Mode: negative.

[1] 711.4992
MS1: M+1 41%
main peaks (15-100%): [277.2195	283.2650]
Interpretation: Ion formula C40H72O8P-; adduct and structure open. A better scan would help confirm this. Eluted at 8.9 min. Collision energy 30.

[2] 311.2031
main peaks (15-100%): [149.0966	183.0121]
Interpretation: Ion C21H27O2-, likely [M-H]- of C21H28O2; structure open. Estimated probability 0.78. Eluted at 8.9 min. Collision energy 30.
Possible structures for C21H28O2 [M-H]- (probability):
  2-[(3,5-diethyl-2-hydroxyphenyl)methyl]-4,6-diethylphenol, CCc1cc(CC)c(O)c(Cc2cc(CC)cc(CC)c2O)c1: 0.10
  Cc1cc(Cc2cc(C)c(C(C)C)cc2O)c(O)cc1C(C)C: 0.07
  2-tert-butyl-6-[(3-tert-butyl-2-hydroxyphenyl)methyl]phenol, CC(C)(C)c1cccc(Cc2cccc(C(C)(C)C)c2O)c1O: 0.06
  4-tert-butyl-2-[(5-tert-butyl-2-hydroxyphenyl)methyl]phenol, CC(C)(C)c1ccc(O)c(Cc2cc(C(C)(C)C)ccc2O)c1: 0.06
  none of these: 0.71
Annotated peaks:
  149.0966 C10H13O- (loss of C11H14O)

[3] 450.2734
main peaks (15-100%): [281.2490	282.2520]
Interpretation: Ion formula C22H42O7P-; adduct and structure open. The selected precursor is its M+1 isotope peak. Eluted at 9.0 min. Collision energy 30.

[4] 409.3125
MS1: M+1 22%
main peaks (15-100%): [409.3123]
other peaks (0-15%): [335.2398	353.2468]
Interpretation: Ion formula C28H41O2-; adduct and structure open. A better scan would help confirm this. Eluted at 9.0 min. Collision energy 30.

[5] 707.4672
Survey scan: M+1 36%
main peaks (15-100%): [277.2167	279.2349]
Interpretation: Ion C40H68O8P-, likely [M-H]- of C40H69O8P; structure open. Estimated probability 0.99. Eluted at 9.0 min. Collision energy 30.
Possible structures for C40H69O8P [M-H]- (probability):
  CCCCCC=CCC=CCC=CCCCCC(=O)OCC(COP(=O)(O)OC)OC(=O)CCCCCCCC=CCC=CCCCCC (in silico): 0.16
  none of these: 0.84
Annotated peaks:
  277.2167 C18H29O2-

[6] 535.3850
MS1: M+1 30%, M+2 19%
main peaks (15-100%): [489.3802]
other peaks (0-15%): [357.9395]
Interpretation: Tentative composition C28H55O9-. A better scan would help confirm this. Estimated probability 0.77. Eluted at 9.0 min. Collision energy 30.
Annotated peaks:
  489.3802 C27H53O7- (loss of CH2O2)

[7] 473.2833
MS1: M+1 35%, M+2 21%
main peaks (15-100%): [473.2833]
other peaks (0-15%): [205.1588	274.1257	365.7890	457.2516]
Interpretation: Ion C28H42O4P-, likely [M-H]- of C28H43O4P; structure open. A better scan would help confirm this. Estimated probability 0.91. Eluted at 9.0 min. Collision energy 30.
Possible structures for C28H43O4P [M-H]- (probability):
  bis(3,5-ditert-butyl-4-hydroxyphenyl)phosphinic acid, CC(C)(C)c1cc(P(=O)(O)c2cc(C(C)(C)C)c(O)c(C(C)(C)C)c2)cc(C(C)(C)C)c1O: 0.15
  bis(2,4-ditert-butylphenyl) hydrogen phosphate, CC(C)(C)c1ccc(OP(=O)(O)Oc2ccc(C(C)(C)C)cc2C(C)(C)C)c(C(C)(C)C)c1: 0.14
  CC(C)(C)CC(C)(C)c1ccc(OP(=O)(O)Oc2ccc(C(C)(C)CC(C)(C)C)cc2)cc1: 0.05
  bis(4-octylphenyl) hydrogen phosphate, CCCCCCCCc1ccc(OP(=O)(O)Oc2ccc(CCCCCCCC)cc2)cc1: 0.04
  none of these: 0.62
Annotated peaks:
  205.1588 C14H21O-
  457.2516 C27H38O4P- (loss of CH4)
  473.2833 C28H42O4P- precursor

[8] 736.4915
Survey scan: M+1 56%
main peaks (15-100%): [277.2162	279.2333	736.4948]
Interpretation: Ion C41H71NO8P-, likely [M-H]- of C41H72NO8P; structure open. Estimated probability 1.00. Eluted at 9.0 min. Collision energy 30.
Annotated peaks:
  277.2162 C18H29O2-
  279.2333 C18H31O2-
  736.4948 C41H71NO8P- precursor

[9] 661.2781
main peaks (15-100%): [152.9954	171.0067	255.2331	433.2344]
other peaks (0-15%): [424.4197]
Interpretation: Ranked ion formulas (unconfirmed): C34H46O11P-, score 0.25. Eluted at 9.0 min. Collision energy 30.

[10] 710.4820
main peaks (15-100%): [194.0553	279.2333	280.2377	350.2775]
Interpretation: Ion formula C40H70O8P-; adduct and structure open. The selected precursor is its M+1 isotope peak. Eluted at 9.0 min. Collision energy 30.

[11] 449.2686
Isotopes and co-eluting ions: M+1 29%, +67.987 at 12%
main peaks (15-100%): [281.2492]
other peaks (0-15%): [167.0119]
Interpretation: Ion C22H42O7P-, likely [M-H]- of C22H43O7P; structure open. Estimated probability 0.75. Eluted at 9.1 min. Collision energy 30.
Possible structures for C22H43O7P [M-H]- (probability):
  (2-methoxy-3-phosphonooxypropyl) (Z)-octadec-9-enoate, CCCCCCCCC=CCCCCCCCC(=O)OCC(COP(=O)(O)O)OC: 0.35
  CCCCCCCCC=CCCCCCCCC(=O)OC(CO)COP(=O)(O)OC: 0.17
  CCCCCCCCC=CCCCCCCCC(=O)OCC(O)COP(=O)(O)OC: 0.17
  none of these: 0.31
Annotated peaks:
  167.0119 C4H8O5P-
  281.2492 C18H33O2- (loss of C4H9O5P)

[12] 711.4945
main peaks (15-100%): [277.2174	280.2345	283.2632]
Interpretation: Ion C40H72O8P-, likely [M-H]- of C40H73O8P; structure open. A better scan would help confirm this. Estimated probability 0.88. Eluted at 9.1 min. Collision energy 30.
Possible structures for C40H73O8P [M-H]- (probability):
  CCC=CCC=CCC=CCCCCCCCC(=O)OC(COC(=O)CCCCCCCCCCCCCCCCC)COP(=O)(O)OC: 0.30
  none of these: 0.70
Annotated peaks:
  277.2174 C18H29O2-
  283.2632 C18H35O2-

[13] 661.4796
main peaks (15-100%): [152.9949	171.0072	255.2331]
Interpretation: Ion C36H70O8P-, likely [M-H]- of C36H71O8P; structure open. Class: Glycerophospholipids. Estimated probability 0.88. Eluted at 9.1 min. Collision energy 30.
Annotated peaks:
  152.9949 C3H6O5P-
  171.0072 C3H8O6P-
  255.2331 C16H31O2-

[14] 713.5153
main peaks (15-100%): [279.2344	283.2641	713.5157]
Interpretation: Tentative composition C40H74O8P-. A better scan would help confirm this. Eluted at 9.1 min. Collision energy 30.

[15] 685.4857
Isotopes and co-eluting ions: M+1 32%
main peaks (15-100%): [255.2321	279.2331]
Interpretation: Ion C38H70O8P-, likely [M-H]- of C38H71O8P; structure open. Class: Glycerophospholipids. Estimated probability 0.98. Eluted at 9.1 min. Collision energy 30.
Possible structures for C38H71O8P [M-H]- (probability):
  CCCCCC=CCC=CCCCCCCCC(=O)OC(COC(=O)CCCCCCCCCCCCCCC)COP(=O)(O)OC: 0.30
  CCCCCC=CCC=CCCCCCCCC(=O)OCC(COP(=O)(O)OC)OC(=O)CCCCCCCCCCCCCCC (in silico): 0.04
  none of these: 0.66
Annotated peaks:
  255.2321 C16H31O2-
  279.2331 C18H31O2-

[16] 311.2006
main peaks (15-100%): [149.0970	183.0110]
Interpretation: Ion C21H27O2-, likely [M-H]- of C21H28O2; structure open. Class: Benzene and substituted derivatives. Estimated probability 0.78. Eluted at 9.1 min. Collision energy 30.
Possible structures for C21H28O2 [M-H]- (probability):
  2-[(3,5-diethyl-2-hydroxyphenyl)methyl]-4,6-diethylphenol, CCc1cc(CC)c(O)c(Cc2cc(CC)cc(CC)c2O)c1: 0.10
  Cc1cc(Cc2cc(C)c(C(C)C)cc2O)c(O)cc1C(C)C: 0.07
  2-tert-butyl-6-[(3-tert-butyl-2-hydroxyphenyl)methyl]phenol, CC(C)(C)c1cccc(Cc2cccc(C(C)(C)C)c2O)c1O: 0.06
  4-tert-butyl-2-[(5-tert-butyl-2-hydroxyphenyl)methyl]phenol, CC(C)(C)c1ccc(O)c(Cc2cc(C(C)(C)C)ccc2O)c1: 0.06
  none of these: 0.71
Annotated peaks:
  149.0970 C10H13O- (loss of C11H14O)

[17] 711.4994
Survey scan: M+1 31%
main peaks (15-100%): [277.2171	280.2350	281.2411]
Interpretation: Tentative composition C40H72O8P-. Estimated probability 0.53. Eluted at 9.1 min. Collision energy 30.
Annotated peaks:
  277.2171 C18H29O2-

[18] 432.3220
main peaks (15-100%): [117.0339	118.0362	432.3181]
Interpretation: Ion C27H43O4-, likely [M-H]- of C27H44O4; structure open. The selected precursor is its M+1 isotope peak. Estimated probability 0.86. Eluted at 9.1 min. Collision energy 30.

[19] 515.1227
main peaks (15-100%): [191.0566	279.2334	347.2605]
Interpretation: Ion formula C25H23O12-; adduct and structure open. Some main peaks are unassigned, so the spectrum may be mixed. Eluted at 9.1 min. Collision energy 30.

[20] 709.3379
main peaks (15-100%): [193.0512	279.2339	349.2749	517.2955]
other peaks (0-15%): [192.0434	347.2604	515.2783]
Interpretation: Ranked ion formulas (unconfirmed): C36H54O12P-, score 0.65; C43H49O9-, score 0.12. Top candidate: [M-H]- of C36H55O12P. Assuming C36H54O12P-: peaks explained: 349.2749 C22H37O3-, 347.2604 C22H35O3-, 279.2339 C18H31O2-, 193.0512 C10H9O4-. The spectrum may be mixed. Eluted at 9.1 min. Collision energy 30.

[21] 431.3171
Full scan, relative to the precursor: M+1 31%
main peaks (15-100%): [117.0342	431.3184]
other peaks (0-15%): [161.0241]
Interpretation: Ion C27H43O4-, likely [M-H]- of C27H44O4; structure open. Estimated probability 0.99. Eluted at 9.2 min. Collision energy 30.
Annotated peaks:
  117.0342 C8H5O-
  161.0241 C9H5O3-
  431.3184 C27H43O4- precursor

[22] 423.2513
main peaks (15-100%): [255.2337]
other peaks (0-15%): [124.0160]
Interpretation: Tentative composition C20H40O7P-. A better scan would help confirm this. Estimated probability 0.84. Eluted at 9.2 min. Collision energy 30.
Possible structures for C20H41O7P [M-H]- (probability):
  CCCCCCCCCCCCCCCC(=O)OCC(O)COP(=O)(O)OC: 0.26
  (2-methoxy-3-phosphonooxypropyl) hexadecanoate, CCCCCCCCCCCCCCCC(=O)OCC(COP(=O)(O)O)OC: 0.05
  (4-hexadecanoyloxy-4,4-dihydroxybutyl)phosphonic acid, CCCCCCCCCCCCCCCC(=O)OC(O)(O)CCCP(=O)(O)O: 0.04
  none of these: 0.65
Annotated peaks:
  124.0160 C6H4O3-•
  255.2337 C16H31O2- (loss of C4H9O5P)

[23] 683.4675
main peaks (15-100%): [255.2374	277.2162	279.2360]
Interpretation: Ion C38H68O8P-, likely [M-H]- of C38H69O8P; structure open. Class: Glycerophospholipids. A better scan would help confirm this. Estimated probability 0.75. Eluted at 9.2 min. Collision energy 30.
Annotated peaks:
  277.2162 C18H29O2-

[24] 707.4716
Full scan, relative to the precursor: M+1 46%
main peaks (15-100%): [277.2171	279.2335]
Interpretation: Ion C40H68O8P-, likely [M-H]- of C40H69O8P; structure open. Estimated probability 0.99. Eluted at 9.3 min. Collision energy 30.
Possible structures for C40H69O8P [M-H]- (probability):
  CCCCCC=CCC=CCC=CCCCCC(=O)OCC(COP(=O)(O)OC)OC(=O)CCCCCCCC=CCC=CCCCCC (in silico): 0.16
  none of these: 0.84
Annotated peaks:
  277.2171 C18H29O2-
  279.2335 C18H31O2-

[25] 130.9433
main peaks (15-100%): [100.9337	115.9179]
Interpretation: Likely inorganic or metal-containing ion. Estimated probability 0.80. Eluted at 9.3 min. Collision energy 30.

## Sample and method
Species: Ipomoea batatas
MS platform: Shimadzu LCMS-9030
Study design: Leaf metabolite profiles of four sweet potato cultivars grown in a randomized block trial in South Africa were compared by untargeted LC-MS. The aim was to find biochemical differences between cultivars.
Strain: Blesbok
Method: reversed-phase C18, negative mode, Shimadzu LCMS-9030 qTOF
Extract: 80% methanol
Material: leaves
Sample: sample source: leaves Biological Replication
Data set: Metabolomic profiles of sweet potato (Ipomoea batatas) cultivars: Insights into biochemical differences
